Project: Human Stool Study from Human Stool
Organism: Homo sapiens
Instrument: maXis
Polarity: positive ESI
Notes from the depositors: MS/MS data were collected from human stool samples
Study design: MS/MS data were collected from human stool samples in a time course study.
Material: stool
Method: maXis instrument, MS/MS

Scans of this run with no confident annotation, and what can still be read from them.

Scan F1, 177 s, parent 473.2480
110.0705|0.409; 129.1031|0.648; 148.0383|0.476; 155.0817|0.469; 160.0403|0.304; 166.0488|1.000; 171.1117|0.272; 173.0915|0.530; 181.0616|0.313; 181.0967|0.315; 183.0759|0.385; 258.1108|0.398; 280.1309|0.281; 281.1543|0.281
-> Fragments with one fitting formula: 129.1031 C6H13N2O+.

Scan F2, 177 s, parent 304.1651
120.0835|0.370; 132.0796|0.739 (C9H10N+); 142.0618|0.270; 144.0829|0.544; 146.0595|0.479 (C9H8NO+); 159.0908|0.982 (C10H11N2+); 170.0605|0.629 (C11H8NO+); 180.1004|1.000 (C10H14NO2+); 188.0716|0.353 (C11H10NO2+); 189.0741|0.290; 206.0822|0.268 (C11H12NO3+ (C5H10N2 lost)); 227.0813|0.388 (C13H11N2O2+ (C3H11NO lost)); 285.0854|0.250; 287.1029|0.532
-> Tentatively Val-trp, CC(C)C(N)C(=O)NC(Cc1c[nH]c2ccccc12)C(=O)O or a related isomer (C16H21N3O3, [M+H]+).
Chance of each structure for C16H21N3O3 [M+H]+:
- tryptophylvaline, CC(C)C(NC(=O)C(N)Cc1c[nH]c2ccccc12)C(=O)O: 0.19
- Val-trp, CC(C)C(N)C(=O)NC(Cc1c[nH]c2ccccc12)C(=O)O: 0.15
- 2-(2-aminopentanoylamino)-3-(1H-indol-3-yl)propanoic acid, CCCC(N)C(=O)NC(Cc1c[nH]c2ccccc12)C(=O)O: 0.05
- none of these: 0.61

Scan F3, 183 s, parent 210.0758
108.0443|0.604 (C6H6NO+); 109.0461|0.041; 110.0581|0.043; 136.0390|1.000 (C7H6NO2+ (C3H6O2 lost)); 137.0417|0.141; 164.0695|0.044 (C9H10NO2+ (CH2O2 lost)); 192.0647|0.403 (C10H10NO3+ (H2O lost)); 193.0678|0.047
-> [M+H]+ of C10H11NO4, probably 2-hydroxy-5-(propanoylamino)benzoic acid, CCC(=O)Nc1ccc(O)c(C(=O)O)c1. Likely class: Benzene and substituted derivatives.
Chance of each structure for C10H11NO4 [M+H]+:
- 2-hydroxy-5-(propanoylamino)benzoic acid, CCC(=O)Nc1ccc(O)c(C(=O)O)c1: 0.78
- none of these: 0.22

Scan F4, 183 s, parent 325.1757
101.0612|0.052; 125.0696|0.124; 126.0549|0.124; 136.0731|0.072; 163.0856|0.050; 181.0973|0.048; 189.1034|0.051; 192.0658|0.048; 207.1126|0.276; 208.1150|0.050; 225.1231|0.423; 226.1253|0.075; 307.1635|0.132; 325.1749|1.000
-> Precursor loses H2O to 307.1635.

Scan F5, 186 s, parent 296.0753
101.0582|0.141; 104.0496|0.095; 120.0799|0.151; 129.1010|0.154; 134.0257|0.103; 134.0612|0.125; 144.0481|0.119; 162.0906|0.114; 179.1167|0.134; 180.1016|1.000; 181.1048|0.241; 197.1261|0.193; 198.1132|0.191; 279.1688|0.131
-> Fragments with one fitting formula: 104.0496 C7H6N+.

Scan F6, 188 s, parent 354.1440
120.0788|0.238; 122.0595|0.173 (C7H8NO+); 130.0648|0.317 (C9H8N+); 136.0744|1.000 (C8H10NO+); 150.0535|0.495 (C8H8NO2+); 152.0690|0.334 (C8H10NO2+); 159.1104|0.401; 163.0860|0.186 (C9H11N2O+); 193.0967|0.375 (C10H13N2O2+); 225.0862|0.227 (C10H13N2O4+); 249.1034|0.184 (C16H13N2O+); 280.1162|0.186; 281.1237|0.261; 339.0969|0.181
-> C19H20N3O4+; most likely C19H19N3O4 as [M+H]+. No structure assigned. This scan alone may not settle the call.
Chance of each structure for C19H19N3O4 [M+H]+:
- Cc1ncc(CO)c(C2NC(C(=O)O)Cc3c2[nH]c2ccccc32)c1O: 0.33
- Cc1ncc(CO)c(C=NC(Cc2c[nH]c3ccccc23)C(=O)O)c1O: 0.07
- none of these: 0.60

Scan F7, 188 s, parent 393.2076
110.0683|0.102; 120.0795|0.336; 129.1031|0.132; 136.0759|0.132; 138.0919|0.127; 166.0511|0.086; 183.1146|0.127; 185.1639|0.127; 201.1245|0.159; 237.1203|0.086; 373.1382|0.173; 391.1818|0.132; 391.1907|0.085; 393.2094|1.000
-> Fragments with one fitting formula: 138.0919 C8H12NO+, 129.1031 C6H13N2O+.

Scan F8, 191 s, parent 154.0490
94.0676|0.088; 105.0542|0.103; 106.0283|0.091 (C6H4NO+ (CH4O2 lost)); 108.0439|1.000 (C6H6NO+ (CH2O2 lost)); 109.0474|0.135; 111.0603|0.091; 119.0183|0.111; 120.0458|0.111; 136.0396|0.631 (C7H6NO2+ (H2O lost)); 136.0774|0.098; 137.0454|0.166; 138.1083|0.083; 145.0519|0.083; 154.0500|0.149 (precursor)
-> C7H8NO3+; most likely C7H7NO3 as [M+H]+. No structure assigned. This scan alone may not settle the call.

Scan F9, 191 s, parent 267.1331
134.0239|0.445 (C7H4NO2+); 136.0383|0.344 (C7H6NO2+); 137.0590|0.455 (C8H9O2+); 160.0381|0.173; 176.0679|0.330; 192.0617|0.496; 195.0637|0.205 (C10H11O4+ (C3H8N2 lost)); 204.0655|1.000 (C11H10NO3+ (C2H9NO lost)); 205.0669|0.205; 207.0977|0.176; 210.0771|0.218 (C10H12NO4+ (C3H7N lost)); 221.0579|0.251; 232.0594|0.295; 250.0686|0.247
-> Ion formula probably C13H19N2O4+.

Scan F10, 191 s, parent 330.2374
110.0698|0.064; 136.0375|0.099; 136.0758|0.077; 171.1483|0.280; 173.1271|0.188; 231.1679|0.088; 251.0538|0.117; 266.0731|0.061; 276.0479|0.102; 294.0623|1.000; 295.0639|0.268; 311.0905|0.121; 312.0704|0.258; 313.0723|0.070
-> Ion formula probably C16H32N3O4+. This scan alone may not settle the call. Some main peaks are unassigned, so the spectrum may be mixed.

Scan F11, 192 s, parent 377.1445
120.0805|0.098 (C8H10N+); 159.0904|0.061 (C10H11N2+); 169.0985|0.057; 172.0855|0.178 (C10H10N3+); 175.0847|0.064 (C10H11N2O+); 186.1232|0.066 (C8H16N3O2+); 200.0798|0.099 (C11H10N3O+); 216.0768|0.097 (C11H10N3O2+); 223.1096|0.104; 233.1617|0.104; 243.0864|1.000; 244.0895|0.122; 359.1335|0.095 (C17H19N4O5+ (H2O lost)); 377.1465|0.327 (precursor)
-> [M+H]+ of C17H20N4O6, probably Riboflavin, Cc1cc2nc3c(=O)[nH]c(=O)nc-3n(CC(O)C(O)C(O)CO)c2cc1C.
Chance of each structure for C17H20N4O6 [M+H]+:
- Riboflavin, Cc1cc2nc3c(=O)[nH]c(=O)nc-3n(CC(O)C(O)C(O)CO)c2cc1C: 0.86
- none of these: 0.14

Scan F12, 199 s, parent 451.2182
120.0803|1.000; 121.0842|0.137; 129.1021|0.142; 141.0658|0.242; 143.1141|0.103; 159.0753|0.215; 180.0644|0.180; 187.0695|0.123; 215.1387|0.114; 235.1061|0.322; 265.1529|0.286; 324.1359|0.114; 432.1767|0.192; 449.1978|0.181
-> Fragments with one fitting formula: 120.0803 C8H10N+. Often a marker: 120.0803 (phenylalanine immonium); isomers are possible.

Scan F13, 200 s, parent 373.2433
120.0821|0.176; 129.0658|0.196 (C5H9N2O2+); 148.0387|0.241 (C8H6NO2+); 152.1064|0.229 (C9H14NO+); 166.0483|0.152 (C8H8NO3+); 169.1327|0.204 (C9H17N2O+); 170.1155|0.149; 196.1434|1.000 (C10H18N3O+); 197.1285|0.820 (C10H17N2O2+); 214.1548|0.322 (C10H20N3O2+); 215.1367|0.217 (C10H19N2O3+); 224.1405|0.156; 243.0847|0.130; 355.2377|0.265
-> Ion formula probably C17H33N4O5+.
Chance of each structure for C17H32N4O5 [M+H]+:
- Gln-Ile-Ile, CCC(C)C(NC(=O)C(NC(=O)C(N)CCC(N)=O)C(C)CC)C(=O)O: 0.05
- Gln-Ile-Leu, CCC(C)C(NC(=O)C(N)CCC(N)=O)C(=O)NC(CC(C)C)C(=O)O: 0.05
- Leu-Gln-Ile, CCC(C)C(NC(=O)C(CCC(N)=O)NC(=O)C(N)CC(C)C)C(=O)O: 0.03
- none of these: 0.87

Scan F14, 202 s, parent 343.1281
129.1034|0.140; 148.0382|0.149 (C8H6NO2+); 164.0326|0.124 (C8H6NO3+); 166.0491|0.121 (C8H8NO3+); 171.0549|0.194 (C10H7N2O+); 187.1421|0.247; 197.0718|0.251 (C12H9N2O+); 225.0659|1.000 (C13H9N2O2+); 226.0658|0.144; 243.0759|0.124 (C13H11N2O3+); 297.1165|0.114; 305.0577|0.157; 325.1176|0.516 (C18H17N2O4+ (H2O lost)); 341.1631|0.125
-> Ion formula probably C18H19N2O5+.

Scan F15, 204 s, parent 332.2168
110.0715|0.048 (C5H8N3+); 128.1070|0.134 (C7H14NO+); 129.1017|0.093 (C6H13N2O+); 173.1277|1.000 (C8H17N2O2+); 174.1312|0.068; 179.0804|0.048 (C9H11N2O2+); 185.0730|0.048; 199.1016|0.051; 223.0743|0.315; 225.0882|0.048; 233.1287|0.098 (C13H17N2O2+ (C2H13NO3 lost)); 315.1313|0.048; 316.0699|0.059; 317.1487|0.057
-> C15H30N3O5+; most likely C15H29N3O5 as [M+H]+. No structure assigned.
Chance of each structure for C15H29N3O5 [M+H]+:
- Ser-Ile-Ile, CCC(C)C(NC(=O)C(NC(=O)C(N)CO)C(C)CC)C(=O)O: 0.14
- Ser-Leu-Leu, CC(C)CC(NC(=O)C(CC(C)C)NC(=O)C(N)CO)C(=O)O: 0.14
- Thr-Val-Leu, CC(C)CC(NC(=O)C(NC(=O)C(N)C(C)O)C(C)C)C(=O)O: 0.12
- Ser-Ile-Leu, CCC(C)C(NC(=O)C(N)CO)C(=O)NC(CC(C)C)C(=O)O: 0.08
- Ser-Leu-Ile, CCC(C)C(NC(=O)C(CC(C)C)NC(=O)C(N)CO)C(=O)O: 0.07
- none of these: 0.45

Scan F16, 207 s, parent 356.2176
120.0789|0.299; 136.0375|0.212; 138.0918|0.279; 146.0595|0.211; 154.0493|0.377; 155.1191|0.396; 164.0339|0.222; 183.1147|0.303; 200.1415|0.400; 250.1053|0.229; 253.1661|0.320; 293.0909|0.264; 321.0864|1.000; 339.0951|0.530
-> Ion formula probably C17H30N3O5+. Another ion of the same compound would help confirm this.

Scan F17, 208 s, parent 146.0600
67.0921|0.089; 101.0393|0.066 (C8H5+ (CH3NO lost)); 102.0384|0.081; 113.0216|0.069; 119.0463|0.062; 119.0703|0.064; 120.0614|0.066; 122.0165|0.073; 128.0495|1.000 (C9H6N+ (H2O lost)); 128.9226|0.064; 129.0511|0.225; 130.0422|0.137; 144.0403|0.080; 146.0602|0.445 (precursor)
-> Ion formula C9H8NO+; adduct and structure open. This scan alone may not settle the call.

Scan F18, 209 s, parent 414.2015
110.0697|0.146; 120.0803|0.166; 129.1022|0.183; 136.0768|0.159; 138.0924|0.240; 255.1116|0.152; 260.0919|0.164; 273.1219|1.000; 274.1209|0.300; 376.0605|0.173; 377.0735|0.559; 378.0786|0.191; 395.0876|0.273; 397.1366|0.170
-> Fragments with one fitting formula: 120.0803 C8H10N+. Often a marker: 120.0803 (phenylalanine immonium); isomers are possible.

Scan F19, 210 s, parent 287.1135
158.0820|0.168; 170.0704|0.119 (C10H8N3+); 172.0871|1.000 (C10H10N3+); 173.1065|0.728 (C11H13N2+); 198.0661|0.387 (C11H8N3O+ (C3H7NO2 lost)); 198.1010|0.155 (C12H12N3+ (C2H3NO3 lost)); 199.0664|0.111; 200.0811|0.133 (C11H10N3O+ (C3H5NO2 lost)); 216.0769|0.359 (C11H10N3O2+ (C3H5NO lost)); 216.1112|0.199 (C12H14N3O+ (C2HNO2 lost)); 217.0758|0.106; 243.0870|0.802 (C12H11N4O2+ (C2H4O lost)); 244.1021|0.169; 287.1120|0.495 (precursor)
-> [M+H]+ of C14H14N4O3, probably 10-(2-hydroxyethyl)-7,8-dimethylbenzo[g]pteridine-2,4-dione, Cc1cc2nc3c(=O)[nH]c(=O)nc-3n(CCO)c2cc1C. Likely class: Pteridines and derivatives.
Chance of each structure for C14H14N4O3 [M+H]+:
- 10-(2-hydroxyethyl)-7,8-dimethylbenzo[g]pteridine-2,4-dione, Cc1cc2nc3c(=O)[nH]c(=O)nc-3n(CCO)c2cc1C: 0.75
- none of these: 0.25

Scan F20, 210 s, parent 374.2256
102.0552|0.200 (C4H8NO2+); 120.0809|0.155 (C8H10N+); 129.0662|0.130 (C5H9N2O2+); 129.1001|0.187; 132.1018|0.192 (C6H14NO2+); 137.0708|0.250 (C7H9N2O+); 141.0644|0.180 (C6H9N2O2+); 155.0816|0.257 (C7H11N2O2+); 170.1176|0.181 (C9H16NO2+); 196.1432|0.169 (C10H18N3O+); 197.1283|0.665 (C10H17N2O2+); 215.1395|1.000 (C10H19N2O3+); 245.1878|0.160; 268.1648|0.376 (C13H22N3O3+)
-> C17H32N3O6+; most likely C17H31N3O6 as [M+H]+. No structure assigned.

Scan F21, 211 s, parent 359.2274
110.0243|0.128 (C5H4NO2+); 120.0814|0.302 (C8H10N+); 129.1025|0.128 (C6H13N2O+); 132.0995|0.270; 138.0920|0.324 (C8H12NO+); 141.1016|0.404 (C7H13N2O+); 155.1174|0.772 (C8H15N2O+); 166.0862|0.284 (C9H12NO2+); 171.1104|0.149; 183.1127|0.503 (C9H15N2O2+); 187.1073|0.139 (C8H15N2O3+); 200.1385|1.000 (C9H18N3O2+); 201.1232|0.267 (C9H17N2O3+); 321.0889|0.346
-> Tentatively Asn-Ile-Leu, CCC(C)C(NC(=O)C(N)CC(N)=O)C(=O)NC(CC(C)C)C(=O)O or a related isomer (C16H30N4O5, [M+H]+).

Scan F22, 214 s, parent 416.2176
120.0805|0.095 (C8H10N+); 129.1019|0.060 (C6H13N2O+); 136.0763|0.073 (C8H10NO+); 138.0894|0.064 (C6H13NNaO+); 144.0808|0.047 (C10H10N+); 170.0571|0.046 (C9H9NNaO+); 227.1140|0.041 (C12H16N2NaO+); 255.1125|0.257; 256.1091|0.068; 260.0917|0.057 (C14H14NO4+); 273.1229|1.000; 274.1257|0.245; 277.1164|0.067; 416.2143|0.052 (precursor)
-> Ion formula probably C20H31N3NaO5+. Another ion of the same compound would help confirm this.

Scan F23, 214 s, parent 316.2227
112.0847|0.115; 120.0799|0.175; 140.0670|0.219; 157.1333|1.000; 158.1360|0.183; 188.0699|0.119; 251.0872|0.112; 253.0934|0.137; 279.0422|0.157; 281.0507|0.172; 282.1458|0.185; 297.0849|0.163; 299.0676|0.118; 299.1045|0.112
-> Ion formula probably C15H30N3O4+. This scan alone may not settle the call. Some main peaks are unassigned, so the spectrum may be mixed.

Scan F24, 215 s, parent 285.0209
92.0493|0.201 (C6H6N+ (piece *c1ccc(N)cc1)); 108.0443|1.000 (C6H6NO+); 109.0481|0.078; 130.0164|0.159 (C4H5ClN3+ (piece *Nc1ccc(Cl)nn1)); 156.0109|0.788 (C6H6NO2S+ (piece *S(=O)(=O)c1ccc(N)cc1)); 157.0141|0.065; 172.0868|0.147 (C10H10N3+); 173.1057|0.112; 198.0987|0.046; 216.0769|0.046; 243.0878|0.119
-> [M+H]+ of C10H9ClN4O2S, probably Sulfachloropyridazine, Nc1ccc(S(=O)(=O)Nc2ccc(Cl)nn2)cc1.
Chance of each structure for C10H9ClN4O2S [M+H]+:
- Sulfachloropyridazine, Nc1ccc(S(=O)(=O)Nc2ccc(Cl)nn2)cc1: 0.86
- Sulfaclozine, Nc1ccc(S(=O)(=O)Nc2cncc(Cl)n2)cc1: 0.04
- none of these: 0.10

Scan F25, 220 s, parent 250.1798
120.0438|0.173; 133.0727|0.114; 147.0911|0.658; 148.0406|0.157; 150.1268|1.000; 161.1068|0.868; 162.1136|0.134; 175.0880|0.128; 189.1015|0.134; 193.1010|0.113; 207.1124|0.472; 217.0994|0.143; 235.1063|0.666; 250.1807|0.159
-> Ion formula C15H24NO2+; adduct and structure open. This scan alone may not settle the call. Some main peaks are unassigned, so the spectrum may be mixed.

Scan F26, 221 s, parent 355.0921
275.0823|0.057 (C17H11N2O2+ (CH4O4 lost)); 291.0771|0.044 (C17H11N2O3+ (CH2O2 + H2O lost)); 319.0711|1.000 (C18H11N2O4+ (2 H2O lost)); 320.0739|0.187; 337.0822|0.480 (C18H13N2O5+ (H2O lost)); 338.0853|0.108; 355.0959|0.077
-> C18H15N2O6+; most likely C18H14N2O6 as [M+H]+. No structure assigned.
Chance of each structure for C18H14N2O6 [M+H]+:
- pyrazolofluostatin B, CC1(O)c2[nH]nc3c(O)c4c(c(c23)C(O)C1O)C(=O)c1cccc(O)c1-4: 0.17
- none of these: 0.83

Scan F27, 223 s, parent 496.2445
147.0452|0.095; 149.0596|0.251 (C9H9O2+); 161.0601|0.121 (C10H9O2+); 175.0385|0.438 (C10H7O3+); 191.0331|0.076 (C10H7O4+); 283.0958|0.092 (C17H15O4+); 309.0762|0.128 (C18H13O5+); 325.1066|0.113 (C19H17O5+); 351.0853|0.261 (C20H15O6+); 408.1437|0.936 (C23H22NO6+ (C4H12N2 lost)); 409.1474|0.382; 425.1702|0.081 (C23H25N2O6+ (C4H9N lost)); 478.2337|0.074 (C27H32N3O5+ (H2O lost)); 496.2440|1.000 (precursor)
-> C27H34N3O6+; most likely C27H33N3O6 as [M+H]+. No structure assigned.
Chance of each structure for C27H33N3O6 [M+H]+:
- COc1ccc2cc1Oc1cc(cc(OC)c1O)C=CC(=O)NCCCCNCCCNC(=O)C=C2: 0.07
- COc1cc2cc(OC)c1C=CC(=O)NCCCCNCCCNC(=O)C=Cc1ccc(O)c(c1)O2: 0.04
- COc1cc2ccc1Oc1cc(cc(OC)c1O)C=CC(=O)NCCCCNCCCNC(=O)C=C2 (in silico): 0.04
- none of these: 0.85

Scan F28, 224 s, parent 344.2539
120.0800|0.162 (C8H10N+); 129.1007|0.139 (C6H13N2O+); 146.0242|0.174; 164.0347|0.223 (C8H6NO3+); 180.1006|0.130 (C10H14NO2+); 185.1650|1.000 (C10H21N2O+); 199.1835|0.157; 200.1883|0.106; 213.1585|0.179 (C11H21N2O2+); 231.1704|0.109 (C11H23N2O3+); 245.1838|0.315 (C12H25N2O3+ (C5H9NO lost)); 280.1158|0.124; 297.1649|0.132; 329.0586|0.188
-> Tentatively Val-Leu-Ile, CCC(C)C(NC(=O)C(CC(C)C)NC(=O)C(N)C(C)C)C(=O)O or a related isomer (C17H33N3O4, [M+H]+). This scan alone may not settle the call.
Chance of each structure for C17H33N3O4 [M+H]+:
- Val-Ile-Ile, CCC(C)C(NC(=O)C(NC(=O)C(N)C(C)C)C(C)CC)C(=O)O: 0.05
- Val-Leu-Ile, CCC(C)C(NC(=O)C(CC(C)C)NC(=O)C(N)C(C)C)C(=O)O: 0.04
- Val-Ile-Leu, CCC(C)C(NC(=O)C(N)C(C)C)C(=O)NC(CC(C)C)C(=O)O: 0.04
- none of these: 0.87

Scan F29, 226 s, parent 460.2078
138.0912|0.106 (C8H12NO+); 281.0911|0.076 (C16H13N2O3+); 299.1028|0.791 (C16H15N2O4+); 300.1053|0.218; 304.0814|0.050 (C15H14NO6+); 317.1134|1.000; 318.1147|0.170; 319.1179|0.041; 460.2086|0.054 (precursor)
-> Ion formula probably C23H30N3O7+.
